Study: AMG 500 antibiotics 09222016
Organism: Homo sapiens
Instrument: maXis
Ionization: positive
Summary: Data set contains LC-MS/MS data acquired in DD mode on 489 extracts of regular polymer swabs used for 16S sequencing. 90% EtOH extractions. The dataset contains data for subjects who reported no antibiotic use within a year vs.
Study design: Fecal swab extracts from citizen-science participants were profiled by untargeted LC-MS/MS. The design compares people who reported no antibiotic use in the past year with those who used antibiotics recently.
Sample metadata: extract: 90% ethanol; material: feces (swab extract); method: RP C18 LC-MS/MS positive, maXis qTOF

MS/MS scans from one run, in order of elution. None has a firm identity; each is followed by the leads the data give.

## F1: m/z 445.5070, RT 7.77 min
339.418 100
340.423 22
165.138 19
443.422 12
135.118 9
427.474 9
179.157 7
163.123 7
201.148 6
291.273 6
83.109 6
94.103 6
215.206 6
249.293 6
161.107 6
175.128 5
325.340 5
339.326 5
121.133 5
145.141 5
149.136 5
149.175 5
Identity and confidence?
By mass alone: 165.138 C10H17N2+, 161.107 C10H13N2+. No formula scored well. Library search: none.

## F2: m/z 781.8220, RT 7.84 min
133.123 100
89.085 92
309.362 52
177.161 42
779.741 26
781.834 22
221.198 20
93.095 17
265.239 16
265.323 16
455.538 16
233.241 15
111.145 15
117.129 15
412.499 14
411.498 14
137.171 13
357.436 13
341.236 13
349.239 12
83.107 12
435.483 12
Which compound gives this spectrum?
By mass alone: 133.123 C7H17O2+. No formula scored well. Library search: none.

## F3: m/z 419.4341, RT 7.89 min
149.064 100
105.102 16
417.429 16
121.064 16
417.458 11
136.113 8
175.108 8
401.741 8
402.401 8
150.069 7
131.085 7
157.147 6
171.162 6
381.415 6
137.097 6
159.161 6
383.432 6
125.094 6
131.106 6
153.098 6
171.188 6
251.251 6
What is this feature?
By mass alone: 159.161 C7H19N4+, 131.085 C10H11+, 105.102 C4H13N2O+. No formula scored well. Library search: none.

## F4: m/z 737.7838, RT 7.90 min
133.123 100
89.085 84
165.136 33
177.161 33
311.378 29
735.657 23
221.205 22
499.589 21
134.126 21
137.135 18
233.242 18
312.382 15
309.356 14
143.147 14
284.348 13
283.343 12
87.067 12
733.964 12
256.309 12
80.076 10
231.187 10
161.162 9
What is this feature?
By mass alone: 133.123 C7H17O2+. No formula scored well. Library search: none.

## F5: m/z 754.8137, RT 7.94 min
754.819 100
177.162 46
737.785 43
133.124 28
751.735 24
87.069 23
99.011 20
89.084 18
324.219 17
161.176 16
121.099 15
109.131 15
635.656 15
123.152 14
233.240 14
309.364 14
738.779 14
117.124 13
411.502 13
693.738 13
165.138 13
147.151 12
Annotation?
Neutral losses: NH3 to 737.785. By mass alone: 165.138 C10H17N2+, 161.176 C7H21N4+. No formula scored well. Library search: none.

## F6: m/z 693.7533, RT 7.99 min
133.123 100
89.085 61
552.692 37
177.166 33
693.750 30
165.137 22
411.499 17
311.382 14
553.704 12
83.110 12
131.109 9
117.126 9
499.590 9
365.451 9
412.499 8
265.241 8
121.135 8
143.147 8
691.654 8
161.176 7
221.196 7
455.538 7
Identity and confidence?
By mass alone: 161.176 C7H21N4+, 133.123 C7H17O2+. No formula scored well. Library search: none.

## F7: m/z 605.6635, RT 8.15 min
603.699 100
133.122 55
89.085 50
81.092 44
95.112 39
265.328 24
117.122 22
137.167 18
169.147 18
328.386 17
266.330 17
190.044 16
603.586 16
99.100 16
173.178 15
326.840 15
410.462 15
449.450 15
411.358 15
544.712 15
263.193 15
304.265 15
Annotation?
By mass alone: 133.122 C7H17O2+. No formula scored well. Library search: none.

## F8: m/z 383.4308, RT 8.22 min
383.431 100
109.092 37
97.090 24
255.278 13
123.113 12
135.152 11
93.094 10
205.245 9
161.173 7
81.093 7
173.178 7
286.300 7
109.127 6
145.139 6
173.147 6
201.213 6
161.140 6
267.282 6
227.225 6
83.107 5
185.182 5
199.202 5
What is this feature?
By mass alone: 161.140 C6H17N4O+. No formula scored well. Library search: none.

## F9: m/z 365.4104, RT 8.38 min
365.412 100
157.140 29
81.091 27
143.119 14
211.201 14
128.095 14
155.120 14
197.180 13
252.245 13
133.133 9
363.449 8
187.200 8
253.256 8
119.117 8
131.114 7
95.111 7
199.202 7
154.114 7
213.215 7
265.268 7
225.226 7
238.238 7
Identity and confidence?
By mass alone: 133.133 C6H17N2O+, 119.117 C5H15N2O+. No formula scored well. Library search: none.

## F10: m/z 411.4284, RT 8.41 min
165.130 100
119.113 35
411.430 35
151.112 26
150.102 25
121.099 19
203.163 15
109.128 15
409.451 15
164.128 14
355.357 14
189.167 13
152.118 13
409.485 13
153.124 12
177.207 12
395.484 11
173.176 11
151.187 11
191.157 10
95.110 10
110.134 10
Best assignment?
By mass alone: 173.176 C8H21N4+, 164.128 C7H18NO3+, 152.118 C8H14N3+, 151.112 C10H15O+, 150.102 C8H12N3+. No formula scored well. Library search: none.

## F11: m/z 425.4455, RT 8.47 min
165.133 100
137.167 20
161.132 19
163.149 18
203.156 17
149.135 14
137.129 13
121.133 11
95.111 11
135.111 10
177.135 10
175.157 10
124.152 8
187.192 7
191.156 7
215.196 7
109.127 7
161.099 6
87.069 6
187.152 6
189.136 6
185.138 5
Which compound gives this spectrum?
By mass alone: 161.132 C12H17+. No formula scored well. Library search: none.

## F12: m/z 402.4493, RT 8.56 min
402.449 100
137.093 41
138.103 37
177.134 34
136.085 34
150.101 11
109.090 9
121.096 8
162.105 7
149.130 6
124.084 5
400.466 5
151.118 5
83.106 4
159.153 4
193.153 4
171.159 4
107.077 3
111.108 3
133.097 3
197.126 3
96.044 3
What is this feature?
By mass alone: 171.159 C8H19N4+, 133.097 C5H13N2O2+. No formula scored well. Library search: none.

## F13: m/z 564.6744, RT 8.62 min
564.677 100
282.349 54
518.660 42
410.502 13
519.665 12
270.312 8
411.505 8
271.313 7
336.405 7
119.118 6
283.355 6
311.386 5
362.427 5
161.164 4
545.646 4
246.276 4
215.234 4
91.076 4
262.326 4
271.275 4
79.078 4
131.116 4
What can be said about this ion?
By mass alone: 161.164 C8H21N2O+, 119.118 C5H15N2O+, 91.076 C4H11O2+. No formula scored well. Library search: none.

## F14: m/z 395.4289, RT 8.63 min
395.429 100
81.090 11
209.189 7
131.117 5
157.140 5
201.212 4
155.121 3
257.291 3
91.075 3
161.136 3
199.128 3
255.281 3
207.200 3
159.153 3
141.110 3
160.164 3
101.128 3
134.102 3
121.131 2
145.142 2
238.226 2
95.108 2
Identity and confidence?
By mass alone: 91.075 C4H11O2+. No formula scored well. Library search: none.

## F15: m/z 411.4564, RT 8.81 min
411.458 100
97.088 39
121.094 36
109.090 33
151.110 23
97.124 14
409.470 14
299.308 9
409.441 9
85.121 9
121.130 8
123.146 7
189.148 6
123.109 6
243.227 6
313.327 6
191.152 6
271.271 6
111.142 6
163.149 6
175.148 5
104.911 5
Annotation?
Tentative composition C28H59O+. Some main peaks are unassigned, so the spectrum may be mixed.
